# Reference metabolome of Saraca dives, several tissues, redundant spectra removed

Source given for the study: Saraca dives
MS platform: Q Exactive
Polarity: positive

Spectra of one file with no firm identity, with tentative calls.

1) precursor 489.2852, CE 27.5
55.055 | 156 <C4H7+>; 67.055 | 376 <C5H7+>; 79.055 | 588 <C6H7+>; 81.071 | 370 <C6H9+>; 91.055 | 409 <C7H7+>; 93.071 | 613 <C7H9+>; 95.050 | 160 <C6H7O+>; 95.086 | 466 <C7H11+>; 105.070 | 285 <C8H9+>; 107.086 | 305 <C8H11+>; 117.070 | 144 <C9H9+>; 119.086 | 204 <C9H11+>; 121.101 | 138 <C9H13+>; 135.117 | 407 <C10H15+>; 145.101 | 294 <C11H13+>; 147.117 | 154 <C11H15+>; 163.112 | 563 <C11H15O+>; 171.117 | 131 <C13H15+>; 181.123 | 133 <C11H17O2+>; 207.139 | 144 <C13H19O2+>; 227.128 | 999 <C12H19O4+>; 489.284 | 450 <C28H41O7+ (precursor)>.
Annotation: Best ion formula, uncertain: C28H41O7+. (p = 0.81)

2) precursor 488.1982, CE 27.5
55.055 | 65 <C4H7+>; 74.024 | 24; 82.066 | 246 <C5H8N+>; 84.081 | 20; 85.029 | 20; 91.055 | 51 <C7H7+>; 100.076 | 252 <C5H10NO+>; 119.049 | 78 <C8H7O+>; 128.071 | 127 <C6H10NO2+>; 145.028 | 43 <C9H5O2+>; 146.081 | 999 <C6H12NO3+>; 147.044 | 189 <C9H7O2+>; 175.039 | 78 <C10H7O3+>; 177.055 | 89 <C10H9O3+>; 207.065 | 112 <C11H11O4+>; 357.085 | 22; 375.094 | 58 <C15H19O11+>; 419.083 | 28.
Annotation: Best ion formula, uncertain: C18H34NO14+. (p = 0.58)

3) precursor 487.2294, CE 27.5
57.034 | 155 <C3H5O+>; 69.034 | 99 <C4H5O+>; 71.050 | 766 <C4H7O+>; 85.029 | 991 <C4H5O2+>; 129.055 | 243 <C6H9O3+>; 143.073 | 110 <C10H9N+•>; 144.081 | 731 <C10H10N+>; 147.065 | 119 <C6H11O4+>; 158.097 | 490 <C11H12N+>; 160.076 | 143 <C10H10NO+>; 162.091 | 436 <C10H12NO+>; 168.081 | 88 <C12H10N+>; 174.091 | 123 <C11H12NO+>; 186.092 | 521 <C12H12NO+>; 204.102 | 999 <C12H14NO2+>; 254.118 | 113 <C16H16NO2+>; 272.128 | 182; 288.124 | 85; 290.139 | 685 <C16H20NO4+>; 306.133 | 146 <C16H20NO5+>; 308.151 | 169; 427.163 | 87.
Annotation: Best ion formula, uncertain: C22H35N2O10+. (p = 0.51)

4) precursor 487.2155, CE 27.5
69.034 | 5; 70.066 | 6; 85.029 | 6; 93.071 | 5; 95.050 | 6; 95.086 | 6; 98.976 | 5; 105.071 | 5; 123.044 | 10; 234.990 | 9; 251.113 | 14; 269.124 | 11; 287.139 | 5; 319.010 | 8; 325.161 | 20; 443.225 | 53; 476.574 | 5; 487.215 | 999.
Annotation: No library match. No confident formula. Neutral losses: CO2 to 443.225. By mass alone: 123.044 C7H7O2+, 105.071 C8H9+, 95.086 C7H11+, 95.050 C6H7O+, 93.071 C7H9+, 85.029 C4H5O2+, 70.066 C4H8N+.

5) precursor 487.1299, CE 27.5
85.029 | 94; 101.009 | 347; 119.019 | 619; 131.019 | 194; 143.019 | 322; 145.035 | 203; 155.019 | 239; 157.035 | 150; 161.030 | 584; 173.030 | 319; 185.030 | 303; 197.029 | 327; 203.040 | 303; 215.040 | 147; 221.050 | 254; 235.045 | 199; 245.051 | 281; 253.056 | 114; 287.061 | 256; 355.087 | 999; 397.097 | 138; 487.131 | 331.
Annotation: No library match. No confident formula. Neutral losses: C5H8O4 to 355.087. By mass alone: 85.029 C4H5O2+.

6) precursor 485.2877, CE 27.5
55.055 | 86 <C4H7+>; 57.034 | 98 <C3H5O+>; 57.071 | 278 <C4H9+>; 67.055 | 87 <C5H7+>; 69.071 | 73 <C5H9+>; 71.065 | 71; 71.086 | 250 <C5H11+>; 81.070 | 126 <C6H9+>; 83.086 | 72 <C6H11+>; 85.102 | 117 <C6H13+>; 89.060 | 126 <C4H9O2+>; 91.055 | 75 <C7H7+>; 93.070 | 77 <C7H9+>; 95.086 | 135 <C7H11+>; 98.985 | 111 <H4O4P+>; 105.070 | 52 <C8H9+>; 109.102 | 80 <C8H13+>; 121.065 | 90 <C8H9O+>; 133.086 | 68 <C6H13O3+>; 143.085 | 50 <C11H11+>; 155.011 | 62 <C3H8O5P+>; 313.274 | 999 <C19H37O3+>.
Annotation: A weak lead: LPG 16:0, C22H45O9P, [M+H]+. (p = 0.65)

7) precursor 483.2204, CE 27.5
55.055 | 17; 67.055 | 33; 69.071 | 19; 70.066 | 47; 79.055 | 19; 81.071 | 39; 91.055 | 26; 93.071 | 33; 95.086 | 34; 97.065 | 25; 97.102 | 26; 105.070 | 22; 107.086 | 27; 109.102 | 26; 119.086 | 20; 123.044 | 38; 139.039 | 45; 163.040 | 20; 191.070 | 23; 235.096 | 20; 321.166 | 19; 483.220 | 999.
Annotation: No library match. No confident formula. By mass alone: 139.039 C7H7O3+, 123.044 C7H7O2+, 119.086 C9H11+, 109.102 C8H13+, 107.086 C8H11+, 105.070 C8H9+, 97.065 C6H9O+, 95.086 C7H11+, 91.055 C7H7+.

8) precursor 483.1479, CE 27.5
120.081 | 20; 307.115 | 999 <C14H20NaO6+>; 483.147 | 400 <C20H28NaO12+ (precursor)>.
Annotation: Best ion formula, uncertain: C20H28NaO12+. (p = 0.76)

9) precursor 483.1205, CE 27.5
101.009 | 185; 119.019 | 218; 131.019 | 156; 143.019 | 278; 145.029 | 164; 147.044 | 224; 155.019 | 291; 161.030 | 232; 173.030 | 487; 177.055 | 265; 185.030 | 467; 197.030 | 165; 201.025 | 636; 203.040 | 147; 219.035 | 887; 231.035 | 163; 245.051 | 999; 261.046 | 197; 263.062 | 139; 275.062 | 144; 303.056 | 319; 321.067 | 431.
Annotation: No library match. No confident formula. Neutral losses: C6H10O5 to 321.067.

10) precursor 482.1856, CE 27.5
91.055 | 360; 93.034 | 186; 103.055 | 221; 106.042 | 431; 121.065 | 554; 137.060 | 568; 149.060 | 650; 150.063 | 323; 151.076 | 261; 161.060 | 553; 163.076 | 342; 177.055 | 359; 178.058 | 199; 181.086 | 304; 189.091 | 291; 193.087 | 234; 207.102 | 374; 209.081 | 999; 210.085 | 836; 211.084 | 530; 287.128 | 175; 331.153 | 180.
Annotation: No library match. No confident formula. By mass alone: 151.076 C9H11O2+, 121.065 C8H9O+, 103.055 C8H7+, 93.034 C6H5O+, 91.055 C7H7+.

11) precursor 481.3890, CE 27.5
55.055 | 115 <C4H7+>; 57.071 | 315 <C4H9+>; 67.055 | 500 <C5H7+>; 69.071 | 89 <C5H9+>; 71.050 | 60 <C4H7O+>; 71.086 | 218 <C5H11+>; 79.055 | 99 <C6H7+>; 81.071 | 999 <C6H9+>; 83.086 | 127 <C6H11+>; 85.065 | 118 <C5H9O+>; 85.102 | 122 <C6H13+>; 91.055 | 76 <C7H7+>; 95.086 | 226 <C7H11+>; 97.102 | 66 <C7H13+>; 105.070 | 38; 109.102 | 140 <C8H13+>; 123.117 | 168 <C9H15+>; 133.101 | 92 <C10H13+>; 151.112 | 53 <C10H15O+>; 187.133 | 108 <C10H19O3+>; 239.236 | 72 <C16H31O+>; 481.389 | 746 <C29H53O5+ (precursor)>.
Annotation: Best ion formula, uncertain: C29H53O5+. (p = 0.63)

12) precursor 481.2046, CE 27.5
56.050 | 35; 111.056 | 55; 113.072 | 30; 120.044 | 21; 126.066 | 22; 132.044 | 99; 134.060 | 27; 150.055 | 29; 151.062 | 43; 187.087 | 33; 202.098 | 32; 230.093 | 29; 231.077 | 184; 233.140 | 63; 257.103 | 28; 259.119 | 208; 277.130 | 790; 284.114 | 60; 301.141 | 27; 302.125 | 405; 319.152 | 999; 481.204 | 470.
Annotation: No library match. Tentative formulas, best first: C20H29N6O8+, score 0.15. Neutral losses: C6H10O5 to 319.152. By mass alone: 111.056 C5H7N2O+.

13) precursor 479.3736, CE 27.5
55.055 | 438 <C4H7+>; 57.071 | 247 <C4H9+>; 67.055 | 542 <C5H7+>; 69.071 | 674 <C5H9+>; 71.050 | 213 <C4H7O+>; 71.086 | 170 <C5H11+>; 79.055 | 237 <C6H7+>; 81.071 | 999 <C6H9+>; 83.086 | 539 <C6H11+>; 89.060 | 205; 93.070 | 190 <C7H9+>; 95.086 | 648 <C7H11+>; 97.102 | 460 <C7H13+>; 107.086 | 204 <C8H11+>; 109.065 | 184 <C7H9O+>; 109.102 | 512 <C8H13+>; 111.117 | 203 <C8H15+>; 123.117 | 294 <C9H15+>; 125.060 | 680 <C7H9O2+>; 127.039 | 194 <C6H7O3+>; 137.060 | 907 <C8H9O2+>; 167.071 | 410 <C9H11O3+>.
Annotation: C29H51O5+; most likely C29H50O5 as [M+H]+. No structure assigned. (p = 0.79)

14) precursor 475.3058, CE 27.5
55.055 | 250 <C4H7+>; 67.055 | 949 <C5H7+>; 69.071 | 226 <C5H9+>; 79.055 | 955 <C6H7+>; 81.071 | 999 <C6H9+>; 83.050 | 168 <C5H7O+>; 83.086 | 174 <C6H11+>; 91.055 | 787 <C7H7+>; 93.071 | 948 <C7H9+>; 95.050 | 212 <C6H7O+>; 95.086 | 384 <C7H11+>; 105.070 | 468 <C8H9+>; 107.086 | 357 <C8H11+>; 117.070 | 155 <C9H9+>; 119.086 | 255 <C9H11+>; 129.070 | 161 <C10H9+>; 133.101 | 184 <C10H13+>; 147.117 | 374 <C11H15+>; 149.133 | 213 <C11H17+>; 171.117 | 266 <C13H15+>; 207.138 | 272 <C13H19O2+>; 475.305 | 686 <C28H43O6+ (precursor)>.
Annotation: Best ion formula, uncertain: C28H43O6+. (p = 0.59)

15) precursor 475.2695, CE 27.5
55.055 | 245 <C4H7+>; 67.055 | 426 <C5H7+>; 79.055 | 466 <C6H7+>; 81.034 | 763 <C5H5O+>; 81.071 | 339 <C6H9+>; 83.086 | 231 <C6H11+>; 91.055 | 360 <C7H7+>; 93.070 | 493 <C7H9+>; 95.050 | 319 <C6H7O+>; 95.086 | 404 <C7H11+>; 105.070 | 288 <C8H9+>; 107.050 | 221 <C7H7O+>; 107.086 | 364 <C8H11+>; 117.070 | 188 <C9H9+>; 119.086 | 238 <C9H11+>; 135.117 | 459 <C10H15+>; 145.101 | 312 <C11H13+>; 163.112 | 626 <C11H15O+>; 193.123 | 241 <C12H17O2+>; 227.128 | 999 <C12H19O4+>; 383.223 | 214 <C24H31O4+ (C3H8O3 lost)>; 475.270 | 792 <C27H39O7+ (precursor)>.
Annotation: Best ion formula, uncertain: C27H39O7+. (p = 0.65)

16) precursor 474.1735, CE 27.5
111.056 | 41 <C5H7N2O+>; 120.045 | 31; 126.067 | 22; 132.045 | 251 <C8H6NO+>; 134.060 | 54 <C8H8NO+>; 137.047 | 20; 151.062 | 106 <C6H7N4O+>; 194.067 | 49; 202.097 | 23; 242.092 | 44 <C13H12N3O2+>; 257.104 | 59 <C13H13N4O2+>; 259.119 | 103 <C13H15N4O2+>; 284.114 | 51 <C14H14N5O2+>; 302.125 | 142 <C14H16N5O3+>; 327.120 | 41 <C15H15N6O3+ from *C(=O)c1ccc(NCC2CNc3[nH]c(N)nc(=O)c3N2C=O)cc1>; 345.131 | 999 <C15H17N6O4+>; 346.132 | 35; 474.174 | 103 <C20H24N7O7+ (precursor)>.
Annotation: Likely Folinic acid, Nc1nc(=O)c2c([nH]1)NCC(CNc1ccc(C(=O)NC(CCC(=O)O)C(=O)O)cc1)N2C=O (C20H23N7O7, [M+H]+). (p = 0.71).
Candidates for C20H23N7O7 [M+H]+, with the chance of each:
Folinic acid, Nc1nc(=O)c2c([nH]1)NCC(CNc1ccc(C(=O)NC(CCC(=O)O)C(=O)O)cc1)N2C=O 71%
none of these 29%

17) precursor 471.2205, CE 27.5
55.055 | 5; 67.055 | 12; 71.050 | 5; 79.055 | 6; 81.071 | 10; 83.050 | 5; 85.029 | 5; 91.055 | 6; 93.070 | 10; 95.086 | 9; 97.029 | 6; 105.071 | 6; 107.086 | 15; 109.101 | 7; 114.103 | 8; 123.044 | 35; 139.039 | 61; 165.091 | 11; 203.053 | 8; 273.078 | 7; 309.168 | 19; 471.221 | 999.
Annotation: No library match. No confident formula. Neutral losses: C6H10O5 to 309.168. By mass alone: 165.091 C10H13O2+, 139.039 C7H7O3+, 123.044 C7H7O2+, 114.103 C5H12N3+, 109.101 C8H13+, 107.086 C8H11+, 97.029 C5H5O2+, 95.086 C7H11+, 93.070 C7H9+, 91.055 C7H7+, 81.071 C6H9+, 67.055 C5H7+.

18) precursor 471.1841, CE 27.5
55.055 | 20 <C4H7+>; 70.042 | 14; 83.086 | 18 <C6H11+>; 95.011 | 20 <C3H4NaO2+>; 96.019 | 11; 100.076 | 10; 100.113 | 138; 111.044 | 16 <C6H7O2+>; 113.021 | 28 <C3H6NaO3+>; 123.044 | 10 <C7H7O2+>; 182.154 | 30; 185.042 | 36 <C6H10NaO5+>; 189.052 | 10 <C9H10NaO3+>; 203.053 | 11 <C6H12NaO6+>; 209.165 | 24; 210.149 | 41; 219.063 | 31 <C10H12NaO4+>; 234.086 | 157 <C11H15NaO4+•>; 259.078 | 22 <C9H16NaO7+>; 277.105 | 20 <C13H18NaO5+>; 441.173 | 23 <C19H30NaO10+ (CH2O lost)>; 471.184 | 999 <C20H32NaO11+ (precursor)>.
Annotation: Best ion formula, uncertain: C20H32NaO11+. The call may need more than this one scan. (p = 0.76).
Candidates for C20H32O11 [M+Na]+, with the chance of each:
COc1cc(OC(CO)COC2OC(CO)C(O)C(O)C2O)c(OC)cc1CCCO 14%
COc1cc(CCCO)cc(OC)c1OC(CO)COC1OC(CO)C(O)C(O)C1O (in silico) 8%
none of these 78%

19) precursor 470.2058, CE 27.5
71.050 | 97 <C4H7O+>; 81.071 | 161 <C6H9+>; 85.029 | 103 <C4H5O2+>; 88.040 | 96 <C3H6NO2+>; 107.086 | 100 <C8H11+>; 109.065 | 80 <C7H9O+>; 109.102 | 108 <C8H13+>; 123.117 | 93 <C9H15+>; 128.053 | 108 <C6H10NS+>; 133.102 | 85 <C10H13+>; 140.053 | 88 <C7H10NS+>; 141.037 | 92 <C7H9OS+>; 151.112 | 196 <C10H15O+>; 169.122 | 101 <C10H17O2+>; 174.059 | 123 <C7H12NO2S+>; 186.059 | 207 <C8H12NO2S+>; 187.043 | 88 <C8H11O3S+>; 201.095 | 197 <C10H17O2S+>; 272.132 | 689 <C13H22NO3S+>; 290.142 | 284 <C13H24NO4S+>; 308.153 | 999 <C13H26NO5S+>; 470.206 | 124 <C19H36NO10S+ (precursor)>.
Annotation: Best ion formula, uncertain: C19H36NO10S+. (p = 0.63)

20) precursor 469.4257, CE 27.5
55.055 | 486 <C4H7+>; 57.034 | 194 <C3H5O+>; 57.071 | 648 <C4H9+>; 67.055 | 283 <C5H7+>; 69.071 | 693 <C5H9+>; 71.086 | 381 <C5H11+>; 79.055 | 69 <C6H7+>; 81.071 | 334 <C6H9+>; 83.086 | 467 <C6H11+>; 85.102 | 275 <C6H13+>; 93.070 | 147 <C7H9+>; 95.086 | 308 <C7H11+>; 97.066 | 76 <C6H9O+>; 97.102 | 275 <C7H13+>; 107.086 | 107 <C8H11+>; 109.102 | 177 <C8H13+>; 111.117 | 134 <C8H15+>; 121.102 | 129 <C9H13+>; 135.117 | 95 <C10H15+>; 377.379 | 128 <C26H49O+ (C3H8O3 lost)>; 451.416 | 162 <C29H55O3+ (H2O lost)>; 469.427 | 999 <C29H57O4+ (precursor)>.
Annotation: Likely the lipid MG 26:1 (C29H56O4, [M+H]+). (p = 0.85)

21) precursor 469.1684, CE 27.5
91.055 | 19 <C7H7+>; 95.011 | 22 <C3H4NaO2+>; 105.070 | 41 <C8H9+>; 106.074 | 23; 113.022 | 28 <C3H6NaO3+>; 119.050 | 18 <C8H7O+>; 133.065 | 47 <C9H9O+>; 134.068 | 23; 161.060 | 80 <C10H9O2+>; 162.064 | 66; 167.071 | 33 <C9H11O3+>; 179.071 | 42 <C10H11O3+>; 180.074 | 34; 185.042 | 57 <C6H10NaO5+>; 193.086 | 82 <C11H13O3+>; 194.090 | 83; 197.082 | 22 <C10H13O4+>; 232.071 | 153 <C11H13NaO4+•>; 259.079 | 33 <C9H16NaO7+>; 438.150 | 30 <C19H27NaO10+•>; 439.159 | 18 <C19H28NaO10+ (CH2O lost)>; 469.169 | 999 <C20H30NaO11+ (precursor)>.
Annotation: Best ion formula, uncertain: C20H30NaO11+. (p = 0.57)

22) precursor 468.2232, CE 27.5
91.055 | 107 <C7H7+>; 121.065 | 95 <C8H9O+>; 131.049 | 87 <C9H7O+>; 137.060 | 969 <C8H9O2+>; 149.060 | 161 <C9H9O2+>; 161.060 | 999 <C10H9O2+>; 167.071 | 349 <C9H11O3+>; 175.075 | 141 <C11H11O2+>; 177.055 | 160 <C10H9O3+>; 179.070 | 101 <C10H11O3+>; 180.078 | 167 <C10H12O3+•>; 187.076 | 193 <C12H11O2+>; 191.070 | 205 <C11H11O3+>; 192.078 | 103 <C11H12O3+•>; 205.086 | 414 <C12H13O3+>; 209.081 | 328 <C11H13O4+>; 223.097 | 127 <C12H15O4+>; 315.123 | 136; 327.123 | 93; 341.139 | 153 <C20H21O5+>; 345.133 | 106; 389.160 | 98 <C21H25O7+ (C2H9NO2 lost)>.
Annotation: Best ion formula, uncertain: C23H34NO9+. (p = 0.81)
